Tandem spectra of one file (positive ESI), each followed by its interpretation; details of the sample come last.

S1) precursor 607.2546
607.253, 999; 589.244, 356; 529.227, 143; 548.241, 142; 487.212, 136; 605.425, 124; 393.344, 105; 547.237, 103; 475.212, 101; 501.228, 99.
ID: Ion C35H35N4O6+, likely [M+H]+ of C35H34N4O6; structure open. Likely class: Tetrapyrroles and derivatives. Retention time: 453 s.
Ranked candidates for C35H34N4O6 [M+H]+: C=CC1=C(C)c2cc3[nH]c(cc4nc(cc5[nH]c(cc1n2)c(C)c5CCC(=O)O)C(C)=C4C=CC(=O)O)c(CCC(=O)O)c3C (0.30); C=Cc1c(C)c2cc3nc(cc4[nH]c(cc5nc(cc1[nH]2)C(C)=C5CCC(=O)O)c(C)c4C=CC(=O)O)C(CCC(=O)O)=C3C (0.22); C=Cc1c2[nH]c(c1C)C=C1NC(=C3c4[nH]c(c(C)c4C(=O)C3C(=O)OC)C=c3[nH]c(c(C=O)c3CC)=C2)C(C=CC(=O)O)C1C (0.04); none of these (0.44)
Annotated peaks: m/z 529.227 C33H29N4O3+; m/z 547.237 C33H31N4O4+; m/z 548.241 C33H32N4O4+•; m/z 589.244 C35H33N4O5+; m/z 607.253 C35H35N4O6+ precursor

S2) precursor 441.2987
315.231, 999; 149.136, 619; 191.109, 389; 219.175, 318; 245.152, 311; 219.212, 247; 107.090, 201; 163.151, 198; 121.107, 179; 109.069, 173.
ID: Tentative composition C28H41O4+. Another ion of the same compound would help confirm this. Retention time: 466 s.

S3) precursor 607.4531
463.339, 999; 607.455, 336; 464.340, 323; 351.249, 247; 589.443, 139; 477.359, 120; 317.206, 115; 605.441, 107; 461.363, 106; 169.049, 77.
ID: Ion C34H64NaO7+, likely [M+Na]+ of C34H64O7; structure open. Retention time: 499 s.
Annotated peaks: m/z 461.363 C27H50NaO4+; m/z 463.339 C26H48NaO5+; m/z 477.359 C27H50NaO5+; m/z 589.443 C34H62NaO6+; m/z 607.455 C34H64NaO7+ precursor

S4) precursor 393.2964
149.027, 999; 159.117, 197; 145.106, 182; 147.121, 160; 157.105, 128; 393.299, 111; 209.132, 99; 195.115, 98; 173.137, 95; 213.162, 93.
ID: Tentative composition C22H42NaO4+. This spectrum alone may not be enough to confirm it. Much of the strong signal is not assigned to this ion. Retention time: 507 s.

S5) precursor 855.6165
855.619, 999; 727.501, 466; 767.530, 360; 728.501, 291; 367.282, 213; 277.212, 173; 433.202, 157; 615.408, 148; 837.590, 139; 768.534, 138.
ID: No annotation. Retention time: 520 s.

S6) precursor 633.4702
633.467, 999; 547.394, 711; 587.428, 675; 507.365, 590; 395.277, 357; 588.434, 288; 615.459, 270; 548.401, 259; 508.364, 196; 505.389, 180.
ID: Ranked ion formulas (unconfirmed): C33H65N2O9+ (score 0.10, explains 100%). Retention time: 521 s.

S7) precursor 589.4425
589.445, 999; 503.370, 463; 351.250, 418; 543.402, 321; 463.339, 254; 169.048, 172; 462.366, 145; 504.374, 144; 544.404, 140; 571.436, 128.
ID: Losses from the precursor: H2O to 571.436, C2H6O to 543.402. Retention time: 523 s.

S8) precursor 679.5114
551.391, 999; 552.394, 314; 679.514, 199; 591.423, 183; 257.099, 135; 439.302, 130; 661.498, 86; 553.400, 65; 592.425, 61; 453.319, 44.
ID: Ranked ion formulas (unconfirmed): C35H71N2O10+ (score 0.51, explains 86%). Top candidate: [M+H]+ of C35H70N2O10. Under C35H71N2O10+: fragment formulas: 661.498 C35H69N2O9+, 591.423 C30H59N2O9+, 551.391 C27H55N2O9+, 453.319 C21H45N2O8+, 439.302 C20H43N2O8+. Retention time: 530 s.

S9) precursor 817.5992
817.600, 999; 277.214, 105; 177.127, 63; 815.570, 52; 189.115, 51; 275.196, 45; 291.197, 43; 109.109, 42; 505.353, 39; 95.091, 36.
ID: Unknown. Retention time: 548 s.

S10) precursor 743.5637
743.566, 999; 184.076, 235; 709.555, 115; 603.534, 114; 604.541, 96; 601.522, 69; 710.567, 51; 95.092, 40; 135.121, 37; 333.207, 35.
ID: Tentative composition C39H81N2NaO7P+. This spectrum alone may not be enough to confirm it. Retention time: 552 s.

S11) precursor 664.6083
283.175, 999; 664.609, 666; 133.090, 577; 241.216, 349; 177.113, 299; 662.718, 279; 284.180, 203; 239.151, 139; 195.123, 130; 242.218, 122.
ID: Tentative composition C38H82NO7+. Retention time: 569 s.
Annotated peaks: m/z 195.123 C8H19O5+; m/z 239.151 C10H23O6+; m/z 241.216 C15H29O2+; m/z 283.175 C12H27O7+; m/z 664.609 C38H82NO7+ precursor

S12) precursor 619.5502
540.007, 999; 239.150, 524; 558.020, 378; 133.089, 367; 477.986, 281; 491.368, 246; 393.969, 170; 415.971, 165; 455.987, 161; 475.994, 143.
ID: Ion C36H75O7+, likely [M+H]+ of C36H74O7; structure open. Much of the strong signal is not assigned to this ion. Retention time: 570 s.

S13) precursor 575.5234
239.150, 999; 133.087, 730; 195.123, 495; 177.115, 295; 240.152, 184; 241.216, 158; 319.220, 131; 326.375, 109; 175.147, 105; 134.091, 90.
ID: Ranked ion formulas (unconfirmed): C34H71O6+ (score 0.51, explains 53%). Top candidate: [M+H]+ of C34H70O6. Under C34H71O6+: fragment formulas: 241.216 C15H29O2+, 239.150 C10H23O6+, 195.123 C8H19O5+. Retention time: 575 s.

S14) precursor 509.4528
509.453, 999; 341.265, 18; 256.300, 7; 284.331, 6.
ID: The ion is C30H62NaO4+. Another ion of the same compound would help confirm this. Retention time: 584 s.

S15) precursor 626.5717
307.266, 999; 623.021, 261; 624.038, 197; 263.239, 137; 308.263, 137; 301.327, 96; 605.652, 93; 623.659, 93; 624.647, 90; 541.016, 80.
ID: Tentative composition C38H76NO5+. Retention time: 603 s.
Annotated peaks: m/z 263.239 C18H31O+; m/z 307.266 C20H35O2+

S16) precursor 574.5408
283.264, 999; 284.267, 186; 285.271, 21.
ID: [M+NH4]+ of C34H68O5; a weak lead is 2-[2-(2-dodecoxyethoxy)ethoxy]ethyl hexadecanoate, CCCCCCCCCCCCCCCC(=O)OCCOCCOCCOCCCCCCCCCCCC or something close to it. Likely class: Fatty Acyls. Retention time: 632 s.
Ranked candidates for C34H68O5 [M+NH4]+: 2-[2-(2-dodecoxyethoxy)ethoxy]ethyl hexadecanoate, CCCCCCCCCCCCCCCC(=O)OCCOCCOCCOCCCCCCCCCCCC (0.52); tetradecyl 4-[2-(2-dodecoxyethoxy)ethoxy]butanoate, CCCCCCCCCCCCCCOC(=O)CCCOCCOCCOCCCCCCCCCCCC (0.03); none of these (0.45)
Annotated peaks: m/z 283.264 C18H35O2+

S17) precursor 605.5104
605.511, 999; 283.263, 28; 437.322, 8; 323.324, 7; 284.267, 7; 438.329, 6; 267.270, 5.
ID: Tentative composition C36H70NaO5+. Retention time: 634 s.
Annotated peaks: m/z 267.270 C18H35O+; m/z 283.263 C18H35O2+; m/z 605.511 C36H70NaO5+ precursor

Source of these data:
Source: Trachymyrmex septentrionalis
Acquired on: impact
Preparation in this study: DCM:MeOH 2:1 extraction; UltiMate 3000 UPLC, Kinetex 1.7 um C18 column (50x2.1 mm), Maxis Q-TOF (Bruker) ESI positive MS/MS.
Extract: dichloromethane-methanol 2:1
Treatment: Trichoderma sp. JKS1921
Title: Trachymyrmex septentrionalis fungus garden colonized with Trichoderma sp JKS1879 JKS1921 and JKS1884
